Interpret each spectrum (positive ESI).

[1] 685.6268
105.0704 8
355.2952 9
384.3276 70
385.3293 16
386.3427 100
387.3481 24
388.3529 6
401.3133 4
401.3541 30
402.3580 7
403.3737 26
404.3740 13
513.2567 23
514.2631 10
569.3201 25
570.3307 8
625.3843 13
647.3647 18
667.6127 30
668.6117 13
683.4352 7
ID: Tentative composition C44H81N2O3+. Confidence 0.59. Retention 667 s.
Candidates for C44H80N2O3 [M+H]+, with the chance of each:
  CCCCCCCCCCCCCCCCCC(=O)NCc1cccc(CNC(=O)CCCCCCCCCCC(O)CCCCCC)c1 26%
  none of these 74%
Peak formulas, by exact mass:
  105.0704 C8H9+
  355.2952 C20H39N2O3+
  384.3276 C26H42NO+
  386.3427 C26H44NO+
  401.3541 C26H45N2O+
  404.3740 C26H48N2O+•
  667.6127 C44H79N2O2+ (H2O lost)

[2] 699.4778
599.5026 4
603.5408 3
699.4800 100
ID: A weak lead: PA 36:4, C39H69O8P, [M+H]+. The selected precursor is its M+2 isotope peak. Confidence 0.68. Retention 571 s.

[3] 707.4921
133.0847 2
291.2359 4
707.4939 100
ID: Tentative composition C35H72NaO12+. Another ion of the same compound would help confirm this. Retention 485 s.

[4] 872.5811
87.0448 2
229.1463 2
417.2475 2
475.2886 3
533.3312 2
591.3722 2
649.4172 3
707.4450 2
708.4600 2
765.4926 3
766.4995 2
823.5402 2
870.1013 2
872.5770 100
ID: Tentative composition C50H83NO9P+. A better scan would help confirm this. Retention 656 s.

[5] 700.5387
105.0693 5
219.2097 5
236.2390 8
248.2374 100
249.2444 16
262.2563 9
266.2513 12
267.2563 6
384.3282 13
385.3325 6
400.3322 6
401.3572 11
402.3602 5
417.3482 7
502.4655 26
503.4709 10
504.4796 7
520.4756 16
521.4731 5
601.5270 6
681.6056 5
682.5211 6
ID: A weak lead: HexCer 33:2;O3, C39H73NO9, [M+H]+. Confidence 0.57. Retention 582 s.
Peak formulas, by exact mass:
  105.0693 C8H9+
  219.2097 C16H27+
  236.2390 C16H30N+
  248.2374 C17H30N+
  384.3282 C26H42NO+
  502.4655 C33H60NO2+
  504.4796 C33H62NO2+
  520.4756 C33H62NO3+
  521.4731 C37H61O+
  682.5211 C39H72NO8+ (H2O lost)

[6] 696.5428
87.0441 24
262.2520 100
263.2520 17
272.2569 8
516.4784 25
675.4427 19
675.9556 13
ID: Probably HexCer 34:3;O2, C40H73NO8, as [M+H]+. Confidence 0.81. Retention 599 s.
Peak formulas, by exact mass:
  87.0441 C4H7O2+
  262.2520 C18H32N+
  272.2569 C16H34NO2+
  516.4784 C34H62NO2+

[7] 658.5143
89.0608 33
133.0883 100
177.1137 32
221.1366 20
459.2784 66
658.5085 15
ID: Tentative composition C33H72NO11+. Confidence 0.78. Retention 486 s.
Peak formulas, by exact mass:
  89.0608 C4H9O2+
  177.1137 C11H15NO+•
  459.2784 C20H43O11+
  658.5085 C33H72NO11+ precursor

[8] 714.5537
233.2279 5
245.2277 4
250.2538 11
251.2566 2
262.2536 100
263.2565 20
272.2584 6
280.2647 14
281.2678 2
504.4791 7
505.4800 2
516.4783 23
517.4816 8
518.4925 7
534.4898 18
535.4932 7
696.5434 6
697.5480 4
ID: A weak lead: HexCer 34:2;O3, C40H75NO9, [M+H]+. Confidence 0.53. Retention 598 s.
Peak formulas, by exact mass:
  233.2279 C17H29+
  245.2277 C18H29+
  250.2538 C17H32N+
  262.2536 C18H32N+
  272.2584 C16H34NO2+
  280.2647 C18H34NO+
  504.4791 C33H62NO2+
  516.4783 C34H62NO2+
  518.4925 C34H64NO2+
  534.4898 C34H64NO3+
  696.5434 C40H74NO8+ (H2O lost)

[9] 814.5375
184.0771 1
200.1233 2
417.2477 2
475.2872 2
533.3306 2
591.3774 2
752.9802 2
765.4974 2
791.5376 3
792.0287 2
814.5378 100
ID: Tentative composition C47H77NO8P+. A better scan would help confirm this. Retention 637 s.

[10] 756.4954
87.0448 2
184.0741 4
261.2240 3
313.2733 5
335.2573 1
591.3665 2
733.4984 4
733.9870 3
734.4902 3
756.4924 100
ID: Tentative composition C44H71NO7P+. A better scan would help confirm this. Retention 618 s.

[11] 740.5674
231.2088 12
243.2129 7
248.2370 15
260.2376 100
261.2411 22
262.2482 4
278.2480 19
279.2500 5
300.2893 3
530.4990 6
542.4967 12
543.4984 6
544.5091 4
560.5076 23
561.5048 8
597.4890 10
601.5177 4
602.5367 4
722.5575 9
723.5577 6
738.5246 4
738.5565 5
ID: A weak lead: HexCer 36:3;O3, C42H77NO9, [M+H]+. Confidence 0.82. Retention 608 s.
Peak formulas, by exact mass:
  248.2370 C17H30N+
  260.2376 C18H30N+
  278.2480 C18H32NO+
  542.4967 C36H64NO2+
  543.4984 C33H67O5+
  544.5091 C36H66NO2+
  560.5076 C36H66NO3+
  561.5048 C40H65O+
  597.4890 C39H65O4+
  601.5177 C39H69O4+
  602.5367 C35H72NO6+
  722.5575 C42H76NO8+ (H2O lost)

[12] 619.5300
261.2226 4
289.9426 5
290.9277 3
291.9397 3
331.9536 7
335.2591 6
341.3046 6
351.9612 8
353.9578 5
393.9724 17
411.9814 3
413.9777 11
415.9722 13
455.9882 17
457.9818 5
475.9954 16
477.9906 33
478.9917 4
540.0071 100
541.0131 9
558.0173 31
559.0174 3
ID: Tentative composition C39H71O5+. Much of the strong signal is not assigned to this ion. Retention 647 s.

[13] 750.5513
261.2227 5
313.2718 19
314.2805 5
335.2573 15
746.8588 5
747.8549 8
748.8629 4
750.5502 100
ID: Probably HexCer 35:2;O3, C41H77NO9, as [M+Na]+. Another ion of the same compound would help confirm this. Confidence 0.77. Retention 615 s.
Peak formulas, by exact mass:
  261.2227 C18H29O+
  313.2718 C19H37O3+
  314.2805 C20H37NNa+
  750.5502 C41H77NNaO9+ precursor

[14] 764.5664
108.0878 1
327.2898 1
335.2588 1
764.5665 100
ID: Probably HexCer 36:2;O3, C42H79NO9, as [M+Na]+. Another ion of the same compound would help confirm this. Confidence 0.89. Retention 631 s.
Peak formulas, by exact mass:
  327.2898 C20H39O3+
  335.2588 C21H35O3+
  764.5665 C42H79NNaO9+ precursor

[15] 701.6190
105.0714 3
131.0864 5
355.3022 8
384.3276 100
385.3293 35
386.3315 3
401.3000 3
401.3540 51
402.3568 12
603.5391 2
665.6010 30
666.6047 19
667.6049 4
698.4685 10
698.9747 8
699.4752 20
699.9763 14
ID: Tentative composition C44H81N2O4+. Class: Fatty Acyls. Confidence 0.67. Retention 577 s.
Candidates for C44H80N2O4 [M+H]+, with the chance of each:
  CCCCCCC(O)CCCCCCCCCCC(=O)NCc1cccc(CNC(=O)CCCCCCCCCCC(O)CCCCCC)c1 28%
  CCCCCCC(O)CCCCCCCCCCC(=O)NCc1ccc(CNC(=O)CCCCCCCCCCC(O)CCCCCC)cc1 17%
  CCCCCCCC(O)CCCCCCCCCC(=O)NCc1cccc(CNC(=O)CCCCCCCCCC(O)CCCCCCC)c1 3%
  none of these 52%
Peak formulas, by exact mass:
  131.0864 C10H11+
  384.3276 C26H42NO+
  401.3540 C26H45N2O+
  665.6010 C44H77N2O2+ (2 H2O lost)
  666.6047 C44H78N2O2+•

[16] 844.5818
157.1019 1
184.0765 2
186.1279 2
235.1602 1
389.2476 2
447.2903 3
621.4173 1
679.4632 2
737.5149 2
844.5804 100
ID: Tentative composition C49H83NO8P+. A better scan would help confirm this. Confidence 0.73. Retention 632 s.
Peak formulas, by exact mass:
  157.1019 C12H13+
  184.0765 C12H10NO+
  186.1279 C13H16N+
  737.5149 C42H74O8P+
  844.5804 C49H83NO8P+ precursor

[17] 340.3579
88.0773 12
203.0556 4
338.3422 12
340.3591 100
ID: Composition C22H46NO+; not identified further. A better scan would help confirm this. Retention 602 s.

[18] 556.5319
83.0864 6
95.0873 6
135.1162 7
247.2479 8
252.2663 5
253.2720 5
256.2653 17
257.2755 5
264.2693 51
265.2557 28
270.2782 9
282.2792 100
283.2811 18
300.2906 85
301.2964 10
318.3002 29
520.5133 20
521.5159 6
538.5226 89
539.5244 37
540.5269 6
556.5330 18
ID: Probably Cer 34:0;O3, C34H69NO4, as [M+H]+. Confidence 0.80. Retention 660 s.
Peak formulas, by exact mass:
  83.0864 C6H11+
  135.1162 C10H15+
  256.2653 C16H34NO+
  264.2693 C18H34N+
  270.2782 C17H36NO+
  282.2792 C18H36NO+
  300.2906 C18H38NO2+
  318.3002 C18H40NO3+
  538.5226 C34H68NO3+ (H2O lost)
  556.5330 C34H70NO4+ precursor

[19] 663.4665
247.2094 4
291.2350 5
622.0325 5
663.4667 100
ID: Tentative composition C33H68NaO11+. Another ion of the same compound would help confirm this. Retention 487 s.

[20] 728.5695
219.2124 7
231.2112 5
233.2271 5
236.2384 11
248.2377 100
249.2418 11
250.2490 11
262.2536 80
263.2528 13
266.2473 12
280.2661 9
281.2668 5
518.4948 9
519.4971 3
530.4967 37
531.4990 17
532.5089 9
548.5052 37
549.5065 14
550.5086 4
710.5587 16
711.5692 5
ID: Ion C41H78NO9+, likely [M+H]+ of C41H77NO9; structure open. Confidence 0.99. Retention 614 s.
Peak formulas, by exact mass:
  231.2112 C17H27+
  233.2271 C17H29+
  236.2384 C16H30N+
  248.2377 C17H30N+
  262.2536 C18H32N+
  266.2473 C17H32NO+
  518.4948 C34H64NO2+
  530.4967 C35H64NO2+
  532.5089 C35H66NO2+
  548.5052 C35H66NO3+
  710.5587 C41H76NO8+ (H2O lost)

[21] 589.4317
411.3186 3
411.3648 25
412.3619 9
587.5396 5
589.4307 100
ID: Tentative composition C30H62NaO9+. Another ion of the same compound would help confirm this. Retention 511 s.

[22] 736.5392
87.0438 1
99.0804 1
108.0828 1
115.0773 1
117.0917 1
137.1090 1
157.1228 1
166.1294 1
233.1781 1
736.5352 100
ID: A weak lead: HexCer 34:2;O3, C40H75NO9, [M+Na]+. Another ion of the same compound would help confirm this. Confidence 0.81. Retention 597 s.
Peak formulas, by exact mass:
  87.0438 C4H7O2+
  99.0804 C6H11O+
  117.0917 C6H13O2+
  157.1228 C9H17O2+
  233.1781 C15H23NO+•
  736.5352 C40H75NNaO9+ precursor

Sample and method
Source given for the study: food metagenome
Instrument: maXis
Extract: ethanol-water (19:1)
Food category: food_source_plant
Setting: solid material, frozen
Material: Date
Method: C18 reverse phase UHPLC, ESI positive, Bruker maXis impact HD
Data set: GFOP - Food - Beverage - Data set 1
Accession: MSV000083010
